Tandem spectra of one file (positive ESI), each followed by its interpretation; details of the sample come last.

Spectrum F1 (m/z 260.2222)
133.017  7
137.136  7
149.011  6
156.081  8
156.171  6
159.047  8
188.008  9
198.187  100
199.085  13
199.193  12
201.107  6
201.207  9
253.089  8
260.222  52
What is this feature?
Ion formula probably C14H30NO3+. A better scan would help confirm this. Some main peaks are unassigned, so the spectrum may be mixed. Retention 273 s.

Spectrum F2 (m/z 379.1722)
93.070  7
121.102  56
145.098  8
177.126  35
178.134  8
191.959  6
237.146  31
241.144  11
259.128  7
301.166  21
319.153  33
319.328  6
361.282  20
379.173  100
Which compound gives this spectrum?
Likely formula C18H28O7 ([M+Na]+, ion C18H28NaO7+). A better scan would help confirm this. Confidence 0.92. Retention 275 s.
Annotated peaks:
  379.173: precursor
  319.153: C16H24NaO5+ (C2H4O2 lost)
  301.166: C15H25O6+ (C3H3NaO lost)
  241.144: C13H21O4+
  237.146: C12H22NaO3+
  177.126: C10H18NaO+
  121.102: C9H13+
  93.070: C7H9+

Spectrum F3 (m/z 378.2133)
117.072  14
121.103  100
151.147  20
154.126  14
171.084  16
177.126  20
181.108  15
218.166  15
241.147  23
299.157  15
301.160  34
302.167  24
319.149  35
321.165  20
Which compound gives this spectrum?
The ion is C17H32NO8+. A better scan would help confirm this. Retention 276 s.

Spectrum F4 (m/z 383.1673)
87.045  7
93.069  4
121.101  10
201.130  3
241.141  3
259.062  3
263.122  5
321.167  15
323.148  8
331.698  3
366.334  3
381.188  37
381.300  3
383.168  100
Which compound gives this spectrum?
Ion formula probably C17H28NaO8+. A better scan would help confirm this. Retention 277 s.

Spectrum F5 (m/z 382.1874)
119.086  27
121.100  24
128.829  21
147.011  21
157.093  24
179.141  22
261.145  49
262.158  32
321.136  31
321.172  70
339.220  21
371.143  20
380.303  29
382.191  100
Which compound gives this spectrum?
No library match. Formula: undetermined. Fragments with one fitting formula: 119.086 C9H11+. Retention 279 s.

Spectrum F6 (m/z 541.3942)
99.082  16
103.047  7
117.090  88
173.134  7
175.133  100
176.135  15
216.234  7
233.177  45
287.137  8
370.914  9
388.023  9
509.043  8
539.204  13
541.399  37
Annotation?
Likely PPG (9), CC(O)COC(C)COC(C)COC(C)COC(C)COC(C)COC(C)COC(C)COC(C)CO (C27H56O10, [M+H]+). Class: Organooxygen compounds. Confidence 0.83. Retention 281 s.
Possible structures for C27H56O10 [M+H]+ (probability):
  0.83 PPG (9), CC(O)COC(C)COC(C)COC(C)COC(C)COC(C)COC(C)COC(C)COC(C)CO
  0.17 none of these
Annotated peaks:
  541.399: precursor
  175.133: C9H19O3+
  117.090: C6H13O2+

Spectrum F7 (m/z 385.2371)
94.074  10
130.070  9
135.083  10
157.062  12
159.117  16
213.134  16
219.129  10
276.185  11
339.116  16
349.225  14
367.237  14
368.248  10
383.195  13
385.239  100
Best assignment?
Ion formula probably C24H33O4+. Retention 281 s.

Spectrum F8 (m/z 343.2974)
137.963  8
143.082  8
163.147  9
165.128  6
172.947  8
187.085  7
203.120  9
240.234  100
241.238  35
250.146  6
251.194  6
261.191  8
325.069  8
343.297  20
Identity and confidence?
The ion is C19H39N2O3+. A better scan would help confirm this. Confidence 0.97. Retention 282 s.
Annotated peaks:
  343.297: precursor
  240.234: C15H30NO+
  165.128: C11H17O+
  143.082: C6H11N2O2+

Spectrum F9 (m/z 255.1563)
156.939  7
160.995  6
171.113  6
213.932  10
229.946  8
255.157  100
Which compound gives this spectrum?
Ion formula probably C12H24NaO4+. A better scan would help confirm this. Retention 282 s.

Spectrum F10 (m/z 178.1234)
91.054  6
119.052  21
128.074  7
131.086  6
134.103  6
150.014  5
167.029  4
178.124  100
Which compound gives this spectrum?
The ion is C11H16NO+. A better scan would help confirm this. Retention 284 s.

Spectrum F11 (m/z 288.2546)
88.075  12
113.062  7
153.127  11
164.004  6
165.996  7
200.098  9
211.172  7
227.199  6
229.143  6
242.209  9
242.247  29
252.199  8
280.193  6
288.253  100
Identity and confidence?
The ion is C16H34NO3+. A better scan would help confirm this. Retention 284 s.

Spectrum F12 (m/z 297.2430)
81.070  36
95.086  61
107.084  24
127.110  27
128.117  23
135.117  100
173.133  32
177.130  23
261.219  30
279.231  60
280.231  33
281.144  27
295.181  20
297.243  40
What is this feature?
The ion is C18H33O3+. Retention 285 s.

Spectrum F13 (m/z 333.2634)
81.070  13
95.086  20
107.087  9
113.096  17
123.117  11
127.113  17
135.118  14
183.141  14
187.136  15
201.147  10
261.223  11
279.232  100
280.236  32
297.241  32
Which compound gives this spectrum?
Likely formula C18H36O5 ([M+H]+, ion C18H37O5+). A better scan would help confirm this. Confidence 0.72. Retention 286 s.
Annotated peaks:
  279.232: C18H31O2+ (3 H2O lost)
  261.223: C18H29O+ (H8O4 lost)
  135.118: C10H15+
  123.117: C9H15+
  113.096: C7H13O+
  95.086: C7H11+
  81.070: C6H9+

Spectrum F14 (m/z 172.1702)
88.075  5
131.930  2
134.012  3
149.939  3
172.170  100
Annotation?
Ion formula probably C10H22NO+. Retention 286 s.

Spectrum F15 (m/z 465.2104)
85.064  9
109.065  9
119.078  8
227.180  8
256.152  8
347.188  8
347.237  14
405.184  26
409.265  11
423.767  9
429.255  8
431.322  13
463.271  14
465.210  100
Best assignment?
Ion formula probably C22H34NaO9+. A better scan would help confirm this. Retention 287 s.

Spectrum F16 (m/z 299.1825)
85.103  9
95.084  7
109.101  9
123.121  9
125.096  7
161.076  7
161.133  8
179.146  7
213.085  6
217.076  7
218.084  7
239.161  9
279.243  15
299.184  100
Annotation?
Ion formula probably C14H28NaO5+. This ion alone may not settle the call. Retention 288 s.

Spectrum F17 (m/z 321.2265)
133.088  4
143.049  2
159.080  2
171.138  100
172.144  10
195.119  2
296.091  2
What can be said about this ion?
Likely 2-[2-[2-(2-hydroxyethoxy)ethoxy]ethoxy]ethyl octanoate, CCCCCCCC(=O)OCCOCCOCCOCCO (C16H32O6, [M+H]+). Class: Fatty Acyls. A better scan would help confirm this. Confidence 0.74. Retention 289 s.
Possible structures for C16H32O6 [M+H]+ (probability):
  0.74 2-[2-[2-(2-hydroxyethoxy)ethoxy]ethoxy]ethyl octanoate, CCCCCCCC(=O)OCCOCCOCCOCCO
  0.26 none of these
Annotated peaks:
  171.138: C10H19O2+

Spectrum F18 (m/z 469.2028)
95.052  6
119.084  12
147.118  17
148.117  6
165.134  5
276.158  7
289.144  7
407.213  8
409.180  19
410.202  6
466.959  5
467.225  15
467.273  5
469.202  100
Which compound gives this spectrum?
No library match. Formula: undetermined. Retention 290 s.

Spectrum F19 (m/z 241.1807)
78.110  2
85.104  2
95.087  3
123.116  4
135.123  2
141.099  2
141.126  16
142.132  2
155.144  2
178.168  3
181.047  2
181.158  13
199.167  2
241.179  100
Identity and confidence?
The ion is C14H25O3+. A better scan would help confirm this. Retention 291 s.

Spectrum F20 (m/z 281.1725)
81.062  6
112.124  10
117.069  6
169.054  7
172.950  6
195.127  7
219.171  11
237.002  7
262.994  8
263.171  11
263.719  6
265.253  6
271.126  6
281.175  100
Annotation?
Ion formula probably C14H26NaO4+. A better scan would help confirm this. Retention 291 s.

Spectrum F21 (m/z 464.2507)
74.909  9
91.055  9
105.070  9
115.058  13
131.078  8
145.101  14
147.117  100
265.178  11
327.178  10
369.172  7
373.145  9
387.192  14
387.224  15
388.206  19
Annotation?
Likely formula C21H34O10 ([M+NH4]+, ion C21H38NO10+). A better scan would help confirm this. Confidence 0.80. Retention 291 s.
Annotated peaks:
  387.224: C16H35O10+ (C5H3N lost)
  147.117: C11H15+
  145.101: C11H13+
  105.070: C8H9+
  91.055: C7H7+

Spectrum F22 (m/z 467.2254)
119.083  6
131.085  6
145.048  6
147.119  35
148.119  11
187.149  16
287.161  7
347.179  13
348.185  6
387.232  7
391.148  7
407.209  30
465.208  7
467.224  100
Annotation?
Ion formula probably C22H36NaO9+. Retention 293 s.

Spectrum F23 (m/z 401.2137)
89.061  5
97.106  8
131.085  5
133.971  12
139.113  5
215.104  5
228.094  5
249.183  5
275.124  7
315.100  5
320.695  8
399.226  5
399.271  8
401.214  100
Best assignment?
The ion is C18H34NaO8+. A better scan would help confirm this. Retention 295 s.

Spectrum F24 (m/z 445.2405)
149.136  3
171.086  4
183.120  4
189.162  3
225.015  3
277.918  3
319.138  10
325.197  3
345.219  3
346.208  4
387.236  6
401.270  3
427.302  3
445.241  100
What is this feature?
The ion is C20H38NaO9+. A better scan would help confirm this. Retention 296 s.

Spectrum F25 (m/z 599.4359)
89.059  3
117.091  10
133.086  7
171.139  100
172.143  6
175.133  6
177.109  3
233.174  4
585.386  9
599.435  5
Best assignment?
[M+H]+ of C30H62O11; a weak lead is PPG (10), CC(O)COC(C)COC(C)COC(C)COC(C)COC(C)COC(C)COC(C)COC(C)COC(C)CO or something close to it. A better scan would help confirm this. Confidence 0.70. Retention 298 s.
Possible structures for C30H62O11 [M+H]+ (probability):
  0.42 PPG (10), CC(O)COC(C)COC(C)COC(C)COC(C)COC(C)COC(C)COC(C)COC(C)COC(C)CO
  0.14 CC(O)COC(C)COC(C)COC(C)COC(C)COCC(C)OCC(C)OCC(C)OCC(C)OCC(C)O
  0.44 none of these
Annotated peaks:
  599.435: precursor
  175.133: C9H19O3+
  171.139: C10H19O2+
  117.091: C6H13O2+

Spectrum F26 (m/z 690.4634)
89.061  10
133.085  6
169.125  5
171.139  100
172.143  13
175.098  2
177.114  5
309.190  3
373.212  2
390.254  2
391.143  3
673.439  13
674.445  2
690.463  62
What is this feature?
Likely CCCCCCCC(=O)OCCOCCOCCOCCOCCOCCOCCOCCOCCOCCOCCOCCO (C32H64O14, [M+NH4]+). Class: Fatty Acyls. Confidence 0.75. Retention 300 s.
Possible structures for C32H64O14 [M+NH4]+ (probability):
  0.75 CCCCCCCC(=O)OCCOCCOCCOCCOCCOCCOCCOCCOCCOCCOCCOCCO
  0.25 none of these
Annotated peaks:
  690.463: precursor
  673.439: C32H65O14+ (NH3 lost)
  171.139: C10H19O2+

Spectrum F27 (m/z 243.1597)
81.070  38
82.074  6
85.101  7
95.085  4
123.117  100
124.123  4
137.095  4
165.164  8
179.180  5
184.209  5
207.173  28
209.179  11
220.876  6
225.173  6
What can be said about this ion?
Likely formula C13H22O4 ([M+H]+, ion C13H23O4+). A better scan would help confirm this. Confidence 0.88. Retention 300 s.
Annotated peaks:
  165.164: C12H21+ (CH2O4 lost)
  137.095: C9H13O+
  123.117: C9H15+
  85.101: C6H13+
  81.070: C6H9+

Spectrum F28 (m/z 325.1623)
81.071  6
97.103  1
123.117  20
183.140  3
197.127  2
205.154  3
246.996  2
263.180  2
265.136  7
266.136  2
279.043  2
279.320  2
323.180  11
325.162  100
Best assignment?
Ion formula probably C15H26NaO6+. Retention 301 s.

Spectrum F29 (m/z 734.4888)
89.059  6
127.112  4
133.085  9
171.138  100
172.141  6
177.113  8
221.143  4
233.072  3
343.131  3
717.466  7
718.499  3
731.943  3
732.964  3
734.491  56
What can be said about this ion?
Likely CCCCCCCC(=O)OCCOCCOCCOCCOCCOCCOCCOCCOCCOCCOCCOCCOCCO (C34H68O15, [M+NH4]+). Confidence 0.71. Retention 301 s.
Possible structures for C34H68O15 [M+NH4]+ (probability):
  0.71 CCCCCCCC(=O)OCCOCCOCCOCCOCCOCCOCCOCCOCCOCCOCCOCCOCCO
  0.04 CCCCC(CC)C(=O)OCCOCCOCCOCCOCCOCCOCCOCCOCCOCCOCCOCCOCCO
  0.25 none of these
Annotated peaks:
  734.491: precursor
  717.466: C34H69O15+ (NH3 lost)
  177.113: C8H17O4+
  171.138: C10H19O2+
  89.059: C4H9O2+

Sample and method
Sample origin: Homo sapiens
Mass spectrometer: maXis impact HD
Sample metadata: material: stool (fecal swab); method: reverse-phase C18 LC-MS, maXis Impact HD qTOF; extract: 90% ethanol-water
Title: American Gut Phase 1 - Metabolomics
